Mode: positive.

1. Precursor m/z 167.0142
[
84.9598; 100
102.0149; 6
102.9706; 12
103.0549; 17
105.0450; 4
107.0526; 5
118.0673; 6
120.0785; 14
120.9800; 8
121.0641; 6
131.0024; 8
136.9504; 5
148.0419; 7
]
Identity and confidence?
Reads as inorganic or metal-containing ion. Observed at 70 s.

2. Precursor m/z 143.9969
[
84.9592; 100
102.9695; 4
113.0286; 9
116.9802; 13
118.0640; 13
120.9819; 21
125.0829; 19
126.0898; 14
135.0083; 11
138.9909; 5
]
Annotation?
Reads as inorganic or metal-containing ion. Observed at 99 s.

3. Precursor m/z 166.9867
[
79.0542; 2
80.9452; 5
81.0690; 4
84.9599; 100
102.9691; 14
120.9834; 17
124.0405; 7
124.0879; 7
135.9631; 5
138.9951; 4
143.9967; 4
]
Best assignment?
Reads as inorganic or metal-containing ion. Observed at 101 s.

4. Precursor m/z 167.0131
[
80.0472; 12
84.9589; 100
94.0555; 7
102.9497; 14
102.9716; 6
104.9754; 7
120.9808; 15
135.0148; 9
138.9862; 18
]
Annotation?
Reads as inorganic or metal-containing ion. Observed at 102 s.

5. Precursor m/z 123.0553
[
78.0345; 14 [C5H4N+ loss of CH3NO]
79.0418; 3
79.9264; 3
80.0491; 82 [C5H6N+ loss of HNCO]
81.0453; 5 [C4H5N2+ loss of C2H2O]
95.0468; 2
95.0600; 3
96.0441; 15 [C5H6NO+ loss of HCN]
98.0481; 3
105.0454; 3 [C6H5N2+ loss of H2O]
106.0250; 4
123.0558; 100 [C6H7N2O+ (precursor)]
]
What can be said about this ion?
[M+H]+ of C6H6N2O, probably Nicotinamide, NC(=O)c1cccnc1. Likely class: Pyridines and derivatives. Observed at 107 s.
Chance of each structure for C6H6N2O [M+H]+: Nicotinamide, NC(=O)c1cccnc1: 0.89; not listed: 0.11

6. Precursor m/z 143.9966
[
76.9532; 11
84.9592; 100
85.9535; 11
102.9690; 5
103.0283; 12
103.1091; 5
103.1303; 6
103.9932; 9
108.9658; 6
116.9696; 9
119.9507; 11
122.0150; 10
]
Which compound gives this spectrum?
Reads as inorganic or metal-containing ion. This scan alone may not settle the call. Observed at 127 s.

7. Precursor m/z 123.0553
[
78.0344; 12 [C5H4N+ loss of CH3NO]
80.0490; 64 [C5H6N+ loss of HNCO]
81.0429; 2
96.0435; 19 [C5H6NO+ loss of HCN]
98.0142; 2
106.0284; 3 [C6H4NO+ loss of NH3]
118.0350; 2
123.0550; 100 [C6H7N2O+ (precursor)]
]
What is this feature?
[M+H]+ of C6H6N2O, probably Nicotinamide, NC(=O)c1cccnc1. Likely class: Pyridines and derivatives. Observed at 130 s.
Chance of each structure for C6H6N2O [M+H]+: Nicotinamide, NC(=O)c1cccnc1: 0.90; not listed: 0.10

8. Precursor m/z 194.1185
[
79.0532; 5 [C6H7+]
82.0481; 3
84.0817; 9 [C5H10N+]
86.9924; 6
90.0491; 4
95.0517; 6
105.0450; 8
107.0490; 83 [C7H7O+ loss of C4H9NO]
108.0540; 5
118.0326; 3
121.0762; 3
124.0891; 3
126.0912; 3
129.1058; 3
135.0441; 100 [C8H7O2+ loss of C3H9N]
136.0463; 8
143.1216; 3
194.1190; 22 [C11H16NO2+ (precursor)]
]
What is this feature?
Composition C11H16NO2+; not identified further. This scan alone may not settle the call. Observed at 130 s.

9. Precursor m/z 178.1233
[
91.0537; 100 [C7H7+ loss of C4H9NO]
92.0567; 3
107.0171; 2
119.0491; 32 [C8H7O+ loss of C3H9N]
123.0145; 3
132.9561; 2
178.1237; 24 [C11H16NO+ (precursor)]
]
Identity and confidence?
Composition C11H16NO+; not identified further. This scan alone may not settle the call. Observed at 132 s.
Chance of each structure for C11H16NO [M]+: (2-formylphenyl)methyl-trimethylazanium, C[N+](C)(C)Cc1ccccc1C=O: 0.16; trimethyl(phenacyl)azanium, C[N+](C)(C)CC(=O)c1ccccc1: 0.14; trimethyl-(4-methylbenzoyl)azanium, Cc1ccc(C(=O)[N+](C)(C)C)cc1: 0.09; not listed: 0.61

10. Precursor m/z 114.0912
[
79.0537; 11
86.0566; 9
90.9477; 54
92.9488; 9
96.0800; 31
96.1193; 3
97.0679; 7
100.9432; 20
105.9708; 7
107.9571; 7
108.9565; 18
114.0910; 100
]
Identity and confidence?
Composition C6H12NO+; not identified further. This scan alone may not settle the call. Observed at 135 s.

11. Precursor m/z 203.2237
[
82.0688; 10
84.0812; 100 [C5H10N+]
91.0503; 9
93.0691; 8 [C7H9+]
95.0177; 7
95.0759; 7
96.0827; 8
100.1139; 7
111.0494; 7
111.0739; 7
112.1117; 66
115.0217; 11
123.0794; 8
127.0751; 7
129.1383; 19 [C7H17N2+ loss of C3H10N2]
135.0816; 7
142.0631; 7
155.0628; 7
]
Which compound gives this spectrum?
Tentatively Spermine, NCCCNCCCCNCCCN (C10H26N4, [M+H]+). Likely class: Organonitrogen compounds. Observed at 135 s.
Chance of each structure for C10H26N4 [M+H]+: Spermine, NCCCNCCCCNCCCN: 0.58; Thermospermine, NCCCCNCCCNCCCN: 0.08; not listed: 0.34

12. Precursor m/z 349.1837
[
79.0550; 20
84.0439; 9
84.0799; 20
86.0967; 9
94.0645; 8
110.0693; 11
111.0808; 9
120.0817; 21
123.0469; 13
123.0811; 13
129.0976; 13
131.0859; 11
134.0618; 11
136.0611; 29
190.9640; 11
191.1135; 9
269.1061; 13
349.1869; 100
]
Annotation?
Low-mass fragments fit 131.0859 C10H11+, 123.0811 C8H11O+, 111.0808 C7H11O+, 94.0645 C6H8N+, 86.0967 C5H12N+, 84.0799 C5H10N+, 84.0439 C4H6NO+, 79.0550 C6H7+. Often a marker: 86.0967 (leucine or isoleucine immonium), 84.0799 (lysine or pipecolate immonium), 84.0439 (glutamate or glutamine fragment); isomers are possible. No confident formula. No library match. Observed at 136 s.

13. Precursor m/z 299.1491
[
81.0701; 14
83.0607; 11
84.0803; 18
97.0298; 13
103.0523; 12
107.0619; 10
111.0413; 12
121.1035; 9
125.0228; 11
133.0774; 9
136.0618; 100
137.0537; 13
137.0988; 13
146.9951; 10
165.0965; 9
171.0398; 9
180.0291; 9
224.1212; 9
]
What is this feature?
Low-mass fragments fit 84.0803 C5H10N+, 83.0607 C4H7N2+, 81.0701 C6H9+. Often a marker: 84.0803 (lysine or pipecolate immonium); isomers are possible. No confident formula. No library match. Observed at 136 s.

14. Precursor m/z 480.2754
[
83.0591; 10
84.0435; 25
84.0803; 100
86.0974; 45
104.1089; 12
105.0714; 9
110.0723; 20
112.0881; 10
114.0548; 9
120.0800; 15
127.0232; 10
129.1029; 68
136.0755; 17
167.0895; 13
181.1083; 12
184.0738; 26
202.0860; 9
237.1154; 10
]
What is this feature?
Low-mass fragments fit 129.1029 C6H13N2O+, 120.0800 C8H10N+, 114.0548 C5H8NO2+, 86.0974 C5H12N+, 84.0803 C5H10N+. Often a marker: 84.0803 (lysine or pipecolate immonium); isomers are possible. No confident formula. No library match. Observed at 136 s.

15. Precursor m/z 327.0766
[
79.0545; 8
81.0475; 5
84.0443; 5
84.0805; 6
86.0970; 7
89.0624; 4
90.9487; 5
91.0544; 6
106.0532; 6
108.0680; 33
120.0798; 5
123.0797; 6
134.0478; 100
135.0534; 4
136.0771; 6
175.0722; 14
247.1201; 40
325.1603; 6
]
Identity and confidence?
Losses from the precursor: SO3 to 247.1201. Low-mass fragments fit 91.0544 C7H7+, 86.0970 C5H12N+, 84.0805 C5H10N+, 79.0545 C6H7+. No confident formula. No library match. Observed at 137 s.

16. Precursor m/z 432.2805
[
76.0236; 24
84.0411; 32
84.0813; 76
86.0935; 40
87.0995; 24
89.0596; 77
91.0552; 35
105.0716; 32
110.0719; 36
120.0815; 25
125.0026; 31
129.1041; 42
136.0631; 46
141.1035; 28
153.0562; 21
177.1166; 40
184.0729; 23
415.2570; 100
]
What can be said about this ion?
Low-mass fragments fit 120.0815 C8H10N+, 91.0552 C7H7+, 89.0596 C4H9O2+, 84.0813 C5H10N+. Often a marker: 120.0815 (phenylalanine immonium), 91.0552 (benzyl or tropylium), 89.0596 (polyethylene glycol unit); isomers are possible. No confident formula. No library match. Observed at 137 s.

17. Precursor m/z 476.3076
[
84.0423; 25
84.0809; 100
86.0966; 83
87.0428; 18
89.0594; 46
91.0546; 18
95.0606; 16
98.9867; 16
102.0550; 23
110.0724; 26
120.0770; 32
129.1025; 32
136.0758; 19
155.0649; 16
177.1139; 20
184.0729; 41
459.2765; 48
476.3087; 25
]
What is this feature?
Low-mass fragments fit 129.1025 C6H13N2O+, 102.0550 C4H8NO2+, 95.0606 C5H7N2+, 91.0546 C7H7+, 89.0594 C4H9O2+, 87.0428 C4H7O2+, 86.0966 C5H12N+, 84.0809 C5H10N+. Often a marker: 91.0546 (benzyl or tropylium), 89.0594 (polyethylene glycol unit), 84.0809 (lysine or pipecolate immonium); isomers are possible. No confident formula. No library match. Observed at 137 s.

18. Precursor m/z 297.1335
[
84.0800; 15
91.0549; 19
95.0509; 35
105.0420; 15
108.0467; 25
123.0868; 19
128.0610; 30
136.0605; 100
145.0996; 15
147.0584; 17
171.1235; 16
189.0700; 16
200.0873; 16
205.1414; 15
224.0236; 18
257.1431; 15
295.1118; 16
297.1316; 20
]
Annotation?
Low-mass fragments fit 91.0549 C7H7+, 84.0800 C5H10N+. Often a marker: 91.0549 (benzyl or tropylium); isomers are possible. No confident formula. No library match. Observed at 138 s.

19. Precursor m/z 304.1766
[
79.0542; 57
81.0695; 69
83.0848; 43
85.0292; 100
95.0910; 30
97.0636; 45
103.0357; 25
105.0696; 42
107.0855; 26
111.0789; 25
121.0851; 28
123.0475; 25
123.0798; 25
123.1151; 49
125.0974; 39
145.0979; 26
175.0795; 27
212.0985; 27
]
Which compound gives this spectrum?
Tentative composition C14H26NO6+. This spectrum alone may not be enough to confirm it. Observed at 138 s.

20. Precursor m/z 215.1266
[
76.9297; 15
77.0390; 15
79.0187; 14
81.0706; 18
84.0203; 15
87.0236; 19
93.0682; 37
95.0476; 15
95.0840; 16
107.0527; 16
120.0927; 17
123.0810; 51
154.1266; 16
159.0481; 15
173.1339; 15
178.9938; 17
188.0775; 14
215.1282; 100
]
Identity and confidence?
Tentative composition C11H19O4+. This spectrum alone may not be enough to confirm it. Observed at 138 s.

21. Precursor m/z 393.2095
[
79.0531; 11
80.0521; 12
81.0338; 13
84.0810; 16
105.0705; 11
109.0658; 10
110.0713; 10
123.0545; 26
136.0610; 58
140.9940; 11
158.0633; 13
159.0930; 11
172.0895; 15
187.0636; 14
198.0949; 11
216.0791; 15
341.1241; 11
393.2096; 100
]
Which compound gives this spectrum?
Low-mass fragments fit 105.0705 C8H9+, 84.0810 C5H10N+, 81.0338 C5H5O+. Often a marker: 84.0810 (lysine or pipecolate immonium); isomers are possible. No confident formula. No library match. Observed at 138 s.

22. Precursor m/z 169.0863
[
79.0523; 16
81.0707; 100 [C6H9+ loss of C3H4O3]
93.0199; 16
97.0272; 24 [C5H5O2+ loss of C4H8O]
105.0049; 13
108.0569; 14 [C7H8O+•]
109.0635; 40 [C7H9O+ loss of C2H4O2]
110.0592; 14
123.0591; 14
123.0798; 56 [C8H11O+ loss of CH2O2]
123.1208; 16
124.9908; 17
125.0611; 14
136.0738; 14
141.0731; 14
151.0759; 14 [C9H11O2+ loss of H2O]
154.0846; 16
155.0688; 14 [C8H11O3+ loss of CH2]
]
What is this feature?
Ion C9H13O3+, likely [M+H]+ of C9H12O3; structure open. Observed at 139 s.

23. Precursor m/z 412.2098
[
84.0818; 17
85.0275; 10 [C4H5O2+]
86.0967; 87 [C5H12N+]
87.0999; 18
93.0685; 15 [C7H9+]
97.0650; 12 [C6H9O+]
98.9831; 23 [H4O4P+]
104.1058; 20 [C5H14NO+]
113.0610; 12
114.0888; 10
123.0799; 12 [C8H11O+]
123.1026; 11
124.9983; 57
129.1392; 12
184.0737; 100
251.0757; 14
348.8349; 11
412.2111; 43 [C17H35NO8P+ (precursor)]
]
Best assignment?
Ion C17H35NO8P+, likely [M+H]+ of C17H34NO8P; structure open. This scan alone may not settle the call. Observed at 139 s.

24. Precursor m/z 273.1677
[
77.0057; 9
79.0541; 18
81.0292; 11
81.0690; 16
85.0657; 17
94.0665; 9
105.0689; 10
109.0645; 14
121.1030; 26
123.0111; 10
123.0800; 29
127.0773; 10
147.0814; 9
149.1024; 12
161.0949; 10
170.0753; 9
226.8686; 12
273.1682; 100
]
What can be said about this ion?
Low-mass fragments fit 79.0541 C6H7+. No confident formula. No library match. Observed at 140 s.

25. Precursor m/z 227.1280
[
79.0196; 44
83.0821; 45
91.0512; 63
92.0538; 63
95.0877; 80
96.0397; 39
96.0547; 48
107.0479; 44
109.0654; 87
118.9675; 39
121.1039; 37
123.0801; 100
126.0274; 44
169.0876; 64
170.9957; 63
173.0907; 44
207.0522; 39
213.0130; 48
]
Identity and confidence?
Tentative composition C12H19O4+. Much of the strong signal is not assigned to this ion. Observed at 141 s.

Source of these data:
Species: Mus musculus
Acquired on: maXis
This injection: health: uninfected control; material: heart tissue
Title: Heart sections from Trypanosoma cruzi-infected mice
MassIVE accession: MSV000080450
